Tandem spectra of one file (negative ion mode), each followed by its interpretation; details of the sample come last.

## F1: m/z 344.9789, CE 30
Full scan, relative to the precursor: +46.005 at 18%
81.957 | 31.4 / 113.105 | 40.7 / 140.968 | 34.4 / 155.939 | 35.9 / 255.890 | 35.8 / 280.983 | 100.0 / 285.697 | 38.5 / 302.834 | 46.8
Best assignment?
Likely inorganic or metal-containing ion. Confidence 0.65. Observed at 4.8 min.

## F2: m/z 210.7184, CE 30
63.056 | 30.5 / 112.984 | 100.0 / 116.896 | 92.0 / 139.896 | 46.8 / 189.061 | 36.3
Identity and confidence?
Likely inorganic or metal-containing ion. Confidence 0.65. The spectrum may be mixed. Observed at 4.0 min.

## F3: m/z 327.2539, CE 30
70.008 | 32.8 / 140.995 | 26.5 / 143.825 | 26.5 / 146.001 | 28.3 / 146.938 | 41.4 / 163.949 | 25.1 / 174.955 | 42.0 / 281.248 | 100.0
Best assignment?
The ion is C19H35O4-. Much of the strong signal is not assigned to this ion. The spectrum may be mixed. Observed at 5.4 min.

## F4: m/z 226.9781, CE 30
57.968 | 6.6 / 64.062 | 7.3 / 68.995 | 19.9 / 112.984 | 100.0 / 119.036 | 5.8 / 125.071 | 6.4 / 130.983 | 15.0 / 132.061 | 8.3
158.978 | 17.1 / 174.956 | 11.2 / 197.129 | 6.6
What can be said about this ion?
Likely inorganic or metal-containing ion. Confidence 0.80. Observed at 6.3 min.

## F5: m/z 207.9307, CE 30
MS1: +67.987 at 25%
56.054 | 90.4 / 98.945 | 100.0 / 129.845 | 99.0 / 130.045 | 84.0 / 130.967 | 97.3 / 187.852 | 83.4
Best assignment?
Likely inorganic or metal-containing ion. Confidence 0.65. Observed at 7.1 min.

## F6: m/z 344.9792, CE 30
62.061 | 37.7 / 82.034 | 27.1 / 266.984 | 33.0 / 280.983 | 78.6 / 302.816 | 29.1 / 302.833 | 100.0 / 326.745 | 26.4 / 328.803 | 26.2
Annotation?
Likely inorganic or metal-containing ion. Confidence 0.65. Observed at 6.5 min.

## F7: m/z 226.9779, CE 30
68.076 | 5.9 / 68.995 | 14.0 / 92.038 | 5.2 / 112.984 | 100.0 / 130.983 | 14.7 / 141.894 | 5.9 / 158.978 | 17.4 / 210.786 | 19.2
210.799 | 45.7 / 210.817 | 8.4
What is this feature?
Likely inorganic or metal-containing ion. Confidence 0.65. Observed at 4.0 min.

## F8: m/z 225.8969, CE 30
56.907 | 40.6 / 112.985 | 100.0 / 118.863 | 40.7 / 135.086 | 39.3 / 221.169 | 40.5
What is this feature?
Likely inorganic or metal-containing ion. Confidence 0.65. Observed at 5.4 min.

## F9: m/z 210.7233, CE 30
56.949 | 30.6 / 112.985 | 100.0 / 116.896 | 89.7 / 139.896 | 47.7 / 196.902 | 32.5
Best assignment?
Likely inorganic or metal-containing ion. Confidence 0.65. The spectrum may be mixed. Observed at 4.0 min.

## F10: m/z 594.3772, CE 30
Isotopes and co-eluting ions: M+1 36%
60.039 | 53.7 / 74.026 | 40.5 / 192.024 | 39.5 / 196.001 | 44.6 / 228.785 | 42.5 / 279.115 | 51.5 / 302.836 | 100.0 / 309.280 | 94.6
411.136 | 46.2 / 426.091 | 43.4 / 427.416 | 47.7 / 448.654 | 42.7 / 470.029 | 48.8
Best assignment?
Ion formula probably C29H57NO9P-. Much of the strong signal is not assigned to this ion. Observed at 4.0 min.

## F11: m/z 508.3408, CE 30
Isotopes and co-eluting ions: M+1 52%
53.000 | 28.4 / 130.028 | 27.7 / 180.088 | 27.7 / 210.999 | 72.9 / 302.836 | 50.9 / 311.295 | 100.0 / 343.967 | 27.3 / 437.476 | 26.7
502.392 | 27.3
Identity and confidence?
A weak lead: LPE 20:0, C25H52NO7P, [M-H]-. Observed at 6.1 min.

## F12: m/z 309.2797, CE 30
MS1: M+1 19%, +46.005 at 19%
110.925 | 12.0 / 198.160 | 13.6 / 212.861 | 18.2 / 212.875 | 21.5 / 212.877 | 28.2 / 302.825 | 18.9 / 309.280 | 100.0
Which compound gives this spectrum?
Ion formula probably C20H37O2-. Much of the strong signal is not assigned to this ion. Observed at 7.1 min.

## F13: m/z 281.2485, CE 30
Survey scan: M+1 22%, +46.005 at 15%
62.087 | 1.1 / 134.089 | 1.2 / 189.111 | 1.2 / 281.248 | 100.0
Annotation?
Ion formula probably C18H33O2-. Observed at 5.5 min.

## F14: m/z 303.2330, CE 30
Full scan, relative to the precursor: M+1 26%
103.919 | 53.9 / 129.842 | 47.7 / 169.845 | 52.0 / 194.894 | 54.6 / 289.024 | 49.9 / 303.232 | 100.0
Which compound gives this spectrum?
Ion formula probably C20H31O2-. Much of the strong signal is not assigned to this ion. Observed at 3.8 min.

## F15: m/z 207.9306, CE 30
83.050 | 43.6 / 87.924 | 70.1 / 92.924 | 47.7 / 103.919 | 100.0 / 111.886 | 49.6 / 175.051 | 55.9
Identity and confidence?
Likely inorganic or metal-containing ion. Confidence 0.65. Observed at 6.0 min.

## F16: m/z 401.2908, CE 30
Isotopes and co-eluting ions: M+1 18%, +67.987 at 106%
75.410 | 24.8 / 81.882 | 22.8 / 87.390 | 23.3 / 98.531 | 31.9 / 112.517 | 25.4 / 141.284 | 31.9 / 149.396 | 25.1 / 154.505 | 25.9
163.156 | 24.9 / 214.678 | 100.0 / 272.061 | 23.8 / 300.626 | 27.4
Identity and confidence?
Ion formula probably C22H41O6-. Much of the strong signal is not assigned to this ion. Observed at 3.9 min.

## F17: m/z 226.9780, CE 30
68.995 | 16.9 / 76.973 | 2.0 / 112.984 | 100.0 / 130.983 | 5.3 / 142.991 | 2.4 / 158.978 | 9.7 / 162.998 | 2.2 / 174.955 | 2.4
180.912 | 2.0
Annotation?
Likely inorganic or metal-containing ion. Confidence 0.80. Observed at 5.5 min.

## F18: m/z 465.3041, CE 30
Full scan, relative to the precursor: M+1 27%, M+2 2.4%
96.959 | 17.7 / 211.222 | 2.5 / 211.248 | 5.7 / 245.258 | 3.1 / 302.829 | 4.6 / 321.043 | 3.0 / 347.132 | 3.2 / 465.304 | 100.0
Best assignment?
[M-H]- of C27H46O4S; a weak lead is cholesterol sulfate, CC(C)CCCC(C)C1CCC2C3CC=C4CC(OS(=O)(=O)O)CCC4(C)C3CCC12C or something close to it. Observed at 6.0 min.

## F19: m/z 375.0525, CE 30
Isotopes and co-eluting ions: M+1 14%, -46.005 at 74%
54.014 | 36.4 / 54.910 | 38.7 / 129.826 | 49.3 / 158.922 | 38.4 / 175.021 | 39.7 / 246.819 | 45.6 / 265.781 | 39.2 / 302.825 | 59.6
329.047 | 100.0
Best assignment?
Likely inorganic or metal-containing ion. Confidence 0.65. Observed at 6.0 min.

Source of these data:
Mass spectrometer: Thermo Q Exactive HF-X Orbitrap
Preparation in this study: Cells treated 24 h, MTBE/methanol lipid extraction with SPLASH LIPIDOMIX internal standard; reversed phase C30 LC, Q Exactive HF-X, polarity switching, MS 200-1400 m/z.
Sample: method: data-dependent MS2, negative mode; run type: pooled QC; material: Hep3B Cells; chromatography: Reversed phase; Thermo Accucore C30 (150 x 2.1mm,2.6um)
Title: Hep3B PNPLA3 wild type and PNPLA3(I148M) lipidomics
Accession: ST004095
